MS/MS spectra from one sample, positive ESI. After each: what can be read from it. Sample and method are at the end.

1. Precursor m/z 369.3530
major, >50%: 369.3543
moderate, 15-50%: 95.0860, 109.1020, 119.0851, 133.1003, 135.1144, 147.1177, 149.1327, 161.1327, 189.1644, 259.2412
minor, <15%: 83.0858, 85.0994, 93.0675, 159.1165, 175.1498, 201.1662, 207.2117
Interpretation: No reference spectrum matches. No confident formula. Small ions: 161.1327 C12H17+, 159.1165 C12H15+, 149.1327 C11H17+, 133.1003 C10H13+, 119.0851 C9H11+, 95.0860 C7H11+, 83.0858 C6H11+. RT = 553 s

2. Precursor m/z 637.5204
major, >50%: 355.2625 [C24H35O2+], 357.2802 [C24H37O2+]
moderate, 15-50%: 356.2627, 637.5151 [C42H69O4+ (precursor)]
minor, <15%: 83.0844 [C6H11+], 95.0816, 107.0833, 115.0793, 123.0795 [C8H11O+], 159.1093, 161.1319 [C12H17+], 175.1490, 209.1490, 245.1527 [C16H21O2+], 261.1924, 320.2502, 337.2465, 358.2892
Interpretation: Ion formula probably C42H69O4+. (p = 0.53). RT = 541 s

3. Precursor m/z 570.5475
major, >50%: 552.5367 [C35H70NO3+ loss of H2O], 570.5459 [C35H72NO4+ (precursor)]
moderate, 15-50%: 284.2954 [C18H38NO+], 534.5262 [C35H68NO2+ loss of 2 H2O], 553.5466
minor, <15%: 83.0828, 254.2829, 266.2852 [C18H36N+], 267.2867, 268.2665, 285.3001, 286.2743 [C17H36NO2+], 302.3101, 310.2776, 328.2909, 535.5219, 552.4207, 554.5374
Interpretation: Tentatively the lipid Cer 35:0;O3 (C35H71NO4, [M+H]+). (p = 0.52). RT = 553 s

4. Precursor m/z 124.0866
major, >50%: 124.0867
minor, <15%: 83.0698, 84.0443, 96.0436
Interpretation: Ion formula probably C6H10N3+. RT = 534 s

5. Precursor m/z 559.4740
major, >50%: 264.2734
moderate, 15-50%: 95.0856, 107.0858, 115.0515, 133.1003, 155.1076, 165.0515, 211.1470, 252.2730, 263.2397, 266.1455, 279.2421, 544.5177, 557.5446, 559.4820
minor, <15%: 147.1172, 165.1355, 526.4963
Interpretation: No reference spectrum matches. No confident formula. Small ions: 147.1172 C11H15+, 133.1003 C10H13+, 107.0858 C8H11+, 95.0856 C7H11+. RT = 551 s

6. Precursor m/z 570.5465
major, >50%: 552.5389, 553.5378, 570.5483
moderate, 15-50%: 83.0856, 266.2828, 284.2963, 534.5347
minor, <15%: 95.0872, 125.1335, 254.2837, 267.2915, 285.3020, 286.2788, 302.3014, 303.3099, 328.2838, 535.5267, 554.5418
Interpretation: Ion formula probably C35H72NO4+. A better scan would help confirm this. RT = 552 s

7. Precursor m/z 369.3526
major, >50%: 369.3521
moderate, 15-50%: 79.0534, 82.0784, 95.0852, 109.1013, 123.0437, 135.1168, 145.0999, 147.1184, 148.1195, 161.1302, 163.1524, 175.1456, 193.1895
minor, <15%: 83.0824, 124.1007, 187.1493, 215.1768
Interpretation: Ion formula probably C27H45+. May be an in-source fragment. RT = 554 s

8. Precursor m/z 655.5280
major, >50%: 308.2575 [C19H34NO2+], 357.2799 [C24H37O2+]
moderate, 15-50%: 81.0699 [C6H9+], 106.0493 [C3H8NO3+], 280.2607, 326.2697 [C19H36NO3+], 355.2598 [C19H35N2O4+], 358.2854, 395.2835, 413.3081, 637.5175 [C37H69N2O6+ loss of H2O]
minor, <15%: 123.1150, 135.1139, 145.0594, 161.1348, 177.1258, 215.1812, 339.2633 [C19H35N2O3+]
Interpretation: Likely formula C37H70N2O7 ([M+H]+, ion C37H71N2O7+). Class: Carboxylic acids and derivatives. A better scan would help confirm this. (p = 0.91). RT = 541 s.
Possible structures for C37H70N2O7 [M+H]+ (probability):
  CC(C)CCCCCCCCCCCC(=O)OC(CCCCCCCCCCCC(C)C)CC(=O)NCC(=O)NC(CO)C(=O)O: 0.41
  NAGlySer 15:0/17:0, CCCCCCCCCCCCCCC(=O)OC(CCCCCCCC)CCCCCCCC(=O)NCC(=O)NC(CO)C(=O)O: 0.18
  none of these: 0.41

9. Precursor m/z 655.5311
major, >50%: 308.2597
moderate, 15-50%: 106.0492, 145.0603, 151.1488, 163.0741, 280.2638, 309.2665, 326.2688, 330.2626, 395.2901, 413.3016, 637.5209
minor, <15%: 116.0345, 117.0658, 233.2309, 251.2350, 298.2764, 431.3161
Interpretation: Ion formula probably C42H71O5+. A better scan would help confirm this. Some main peaks are unassigned, so the spectrum may be mixed. RT = 538 s

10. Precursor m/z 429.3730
major, >50%: 165.0904 [C10H13O2+], 429.3730 [C29H49O2+ (precursor)]
moderate, 15-50%: 163.1110 [C11H15O+]
minor, <15%: 121.0644 [C8H9O+], 135.0801 [C9H11O+], 136.0855, 137.0947, 149.0954 [C10H13O+], 164.0817, 166.0937, 177.0905 [C11H13O2+], 191.1064 [C12H15O2+], 201.1273 [C14H17O+], 203.1078, 205.1216 [C13H17O2+], 219.1377 [C14H19O2+], 233.1556, 303.2338
Interpretation: Likely formula C29H48O2 ([M+H]+, ion C29H49O2+). (p = 0.72). RT = 556 s.
Possible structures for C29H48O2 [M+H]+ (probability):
  C=C(C)CCCC(C)CCCC(C)CCCC1(C)CCc2c(C)c(O)c(C)c(C)c2O1: 0.30
  C=C(C)C(CCC(C)CCCC(C)C)CCC1(C)CCc2c(C)c(O)c(C)c(C)c2O1: 0.03
  none of these: 0.67

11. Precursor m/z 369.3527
major, >50%: 369.3521 [C27H45+ (precursor)]
minor, <15%: 81.0698 [C6H9+], 83.0857 [C6H11+], 95.0868, 109.0999, 123.1173 [C9H15+], 135.1182, 147.1166 [C11H15+], 149.1328 [C11H17+], 161.1335, 175.1483 [C13H19+ loss of C14H26], 201.1619, 203.1800 [C15H23+ loss of C12H22], 215.1808, 243.2122, 257.2267 [C19H29+ loss of C8H16], 259.2444, 287.2742 [C21H35+ loss of C6H10]
Interpretation: Composition C27H45+; not identified further. A better scan would help confirm this. (p = 0.98). RT = 552 s.
Possible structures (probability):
  Cholesterol, CC(C)CCCC(C)C1CCC2C3CC=C4CC(O)CCC4(C)C3CCC12C as [M+H-H2O]+: 0.37
  5-beta-cholestan-3-beta,6-beta-diol, CC(C)CCCC(C)C1CCC2C3CC(O)C4CC(O)CCC4(C)C3CCC12C as [M+H-2H2O]+: 0.07
  5beta-cholestane-3alpha,7alpha-diol, CC(C)CCCC(C)C1CCC2C3C(O)CC4CC(O)CCC4(C)C3CCC12C as [M+H-2H2O]+: 0.06
  CCCCCCC(C)C1CCC2C3CC=C4CC(O)CCC4(C)C3CCC12C as [M+H-H2O]+: 0.06
  none of these: 0.44

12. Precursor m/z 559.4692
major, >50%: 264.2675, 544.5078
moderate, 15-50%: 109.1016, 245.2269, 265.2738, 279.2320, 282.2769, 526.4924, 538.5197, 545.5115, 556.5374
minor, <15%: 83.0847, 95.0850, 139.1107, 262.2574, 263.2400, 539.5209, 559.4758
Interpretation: Ion formula probably C34H64NaO4+. Another ion of the same compound would help confirm this. Some main peaks are unassigned, so the spectrum may be mixed. RT = 548 s

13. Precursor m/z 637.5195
major, >50%: 355.2635 [C24H35O2+], 357.2792 [C24H37O2+]
moderate, 15-50%: 107.0855 [C8H11+], 199.1449, 356.2713 [C24H36O2+•], 358.2825
minor, <15%: 81.0705 [C6H9+], 95.0853 [C7H11+], 123.1144, 131.0887, 173.0962 [C12H13O+], 213.1624 [C16H21+], 221.1513, 225.1724, 245.1571, 261.1988, 337.2409, 637.5235 [C42H69O4+ (precursor)]
Interpretation: Ion formula probably C42H69O4+. (p = 0.78). RT = 541 s

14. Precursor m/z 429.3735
major, >50%: 429.3735 [C29H49O2+ (precursor)]
moderate, 15-50%: 165.0907 [C10H13O2+]
minor, <15%: 137.0965, 149.0962 [C10H13O+], 163.1112 [C11H15O+], 164.0825, 166.0944, 177.0909 [C11H13O2+], 191.1082, 205.1223 [C13H17O2+], 219.1377 [C14H19O2+], 233.1542 [C15H21O2+ loss of C14H28], 289.2171, 303.2318 [C20H31O2+ loss of C9H18], 317.2446, 373.3124, 401.3429, 411.3621 [C29H47O+ loss of H2O]
Interpretation: Likely formula C29H48O2 ([M+H]+, ion C29H49O2+). (p = 0.73). RT = 556 s.
Possible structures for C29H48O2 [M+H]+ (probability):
  C=C(C)CCCC(C)CCCC(C)CCCC1(C)CCc2c(C)c(O)c(C)c(C)c2O1: 0.30
  C=C(C)C(CCC(C)CCCC(C)C)CCC1(C)CCc2c(C)c(O)c(C)c(C)c2O1: 0.03
  none of these: 0.67

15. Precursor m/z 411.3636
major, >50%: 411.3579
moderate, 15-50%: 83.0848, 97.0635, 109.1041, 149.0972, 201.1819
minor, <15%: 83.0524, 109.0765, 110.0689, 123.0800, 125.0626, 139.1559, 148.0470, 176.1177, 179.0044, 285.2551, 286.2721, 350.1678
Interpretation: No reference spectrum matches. No confident formula. Small ions: 109.0765 C6H9N2+, 83.0848 C6H11+. RT = 557 s

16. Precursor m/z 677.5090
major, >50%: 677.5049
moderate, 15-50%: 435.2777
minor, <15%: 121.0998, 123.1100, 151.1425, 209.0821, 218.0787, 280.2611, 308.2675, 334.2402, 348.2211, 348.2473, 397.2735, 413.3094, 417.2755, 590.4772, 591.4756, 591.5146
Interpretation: Composition C37H70N2NaO7+; not identified further. A better scan would help confirm this. RT = 540 s

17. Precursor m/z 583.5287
major, >50%: 265.2512 [C18H33O+], 283.2637 [C18H35O2+]
moderate, 15-50%: 83.0871, 97.1010 [C7H13+], 121.1030, 129.0906 [C7H13O2+], 135.1156 [C10H15+], 139.1144, 223.2507, 247.2426 [C18H31+], 266.2570, 284.2687, 304.2601, 306.2775, 324.2902, 379.0987, 529.4966 [C36H65O2+ loss of 3 H2O], 581.4542
Interpretation: Ion formula probably C36H71O5+. (p = 0.89). RT = 551 s.
Possible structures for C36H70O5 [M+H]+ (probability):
  2-(2-hexadecanoyloxyethoxy)ethyl hexadecanoate, CCCCCCCCCCCCCCCC(=O)OCCOCCOC(=O)CCCCCCCCCCCCCCC: 0.05
  12-(12-hydroxyoctadecanoyloxy)octadecanoic acid, CCCCCCC(O)CCCCCCCCCCC(=O)OC(CCCCCC)CCCCCCCCCCC(=O)O: 0.04
  12-(7-hydroxyoctadecanoyloxy)octadecanoic acid, CCCCCCCCCCCC(O)CCCCCC(=O)OC(CCCCCC)CCCCCCCCCCC(=O)O: 0.03
  8-hydroxyoctadecanoyl 8-hydroxyoctadecanoate, CCCCCCCCCCC(O)CCCCCCC(=O)OC(=O)CCCCCCC(O)CCCCCCCCCC: 0.03
  none of these: 0.85

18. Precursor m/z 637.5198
major, >50%: 355.2607 [C24H35O2+], 357.2793 [C24H37O2+]
moderate, 15-50%: 145.1008 [C11H13+], 177.1649, 227.1478, 255.2122, 356.2778, 358.2800, 637.5117 [C42H69O4+ (precursor)]
minor, <15%: 109.0642 [C7H9O+], 121.1004 [C9H13+], 193.0693, 235.2318, 245.1564, 279.2320 [C18H31O2+], 337.2534 [C24H33O+], 339.2650, 588.3997
Interpretation: Ion formula probably C42H69O4+. (p = 0.57). RT = 543 s

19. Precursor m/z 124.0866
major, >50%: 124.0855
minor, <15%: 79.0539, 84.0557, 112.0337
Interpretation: Likely formula C6H9N3 ([M+H]+, ion C6H10N3+). RT = 548 s

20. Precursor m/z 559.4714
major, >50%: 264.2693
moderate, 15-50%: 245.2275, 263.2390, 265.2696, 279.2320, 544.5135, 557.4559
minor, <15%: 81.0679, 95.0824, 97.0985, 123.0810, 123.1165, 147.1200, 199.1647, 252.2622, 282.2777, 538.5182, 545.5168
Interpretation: Ion formula probably C34H64NaO4+. Another ion of the same compound would help confirm this. Some main peaks are unassigned, so the spectrum may be mixed. RT = 549 s

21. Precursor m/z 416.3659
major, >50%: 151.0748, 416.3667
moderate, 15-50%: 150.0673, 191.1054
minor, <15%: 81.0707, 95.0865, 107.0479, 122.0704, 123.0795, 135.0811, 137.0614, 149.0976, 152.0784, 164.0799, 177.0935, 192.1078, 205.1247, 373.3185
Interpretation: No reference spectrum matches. Candidate ion formulas, none certain: C24H51NO2P+ (score 0.09, explains 47%). Small ions: 122.0704 C6H8N3+. RT = 539 s

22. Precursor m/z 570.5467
major, >50%: 552.5360 [C35H70NO3+ loss of H2O], 570.5475 [C35H72NO4+ (precursor)]
moderate, 15-50%: 266.2863, 284.2963, 534.5236 [C35H68NO2+ loss of 2 H2O], 553.5410
minor, <15%: 86.0601 [C4H8NO+], 95.0861 [C7H11+], 97.1013 [C7H13+], 254.2857, 267.2895, 268.2612, 285.2995, 298.3089 [C19H40NO+], 302.3046 [C18H40NO2+], 516.5189, 535.5302, 554.5363
Interpretation: Tentatively the lipid Cer 35:0;O3 (C35H71NO4, [M+H]+). (p = 0.51). RT = 557 s

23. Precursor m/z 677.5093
major, >50%: 677.5107 [C37H70N2NaO7+ (precursor)]
moderate, 15-50%: 435.2799 [C22H40N2NaO5+], 590.4766, 675.4488
minor, <15%: 109.1036, 115.0563, 129.0693 [C10H9+], 303.1537, 309.2686, 357.2979 [C21H41O4+], 358.2682, 380.2793 [C22H38NO4+], 395.3410 [C25H44N2Na+], 397.2696 [C21H37N2O5+], 415.2683, 591.4308 [C32H60N2NaO6+ loss of C5H10O], 600.5248, 675.6086
Interpretation: Likely formula C37H70N2O7 ([M+Na]+, ion C37H70N2NaO7+). A better scan would help confirm this. (p = 0.85). RT = 541 s.
Possible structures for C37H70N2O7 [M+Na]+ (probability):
  CC(C)CCCCCCCCCCCC(=O)OC(CCCCCCCCCCCC(C)C)CC(=O)NCC(=O)NC(CO)C(=O)O: 0.39
  NAGlySer 15:0/17:0, CCCCCCCCCCCCCCC(=O)OC(CCCCCCCC)CCCCCCCC(=O)NCC(=O)NC(CO)C(=O)O: 0.06
  CCCC(C)CCCCCCCCCC(CC(=O)NCC(=O)NC(CO)C(=O)O)OC(=O)CCCCCCCCCCCC(C)C: 0.04
  none of these: 0.51

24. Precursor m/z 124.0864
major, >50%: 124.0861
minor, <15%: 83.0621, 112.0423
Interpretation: Composition C6H10N3+; not identified further. A better scan would help confirm this. RT = 545 s

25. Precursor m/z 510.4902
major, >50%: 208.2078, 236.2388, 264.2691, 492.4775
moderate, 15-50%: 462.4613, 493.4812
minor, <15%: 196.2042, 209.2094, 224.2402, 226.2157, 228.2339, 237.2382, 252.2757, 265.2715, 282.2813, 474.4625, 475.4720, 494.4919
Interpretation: Composition C32H64NO3+; not identified further. A better scan would help confirm this. RT = 536 s

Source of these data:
Sample origin: Homo sapiens
MS platform: maXis
Sample: extract: methanol-water (1:1); material: feces; clinical group: healthy; method: reverse phase C18, ESI positive, maXis II
Study: twin study
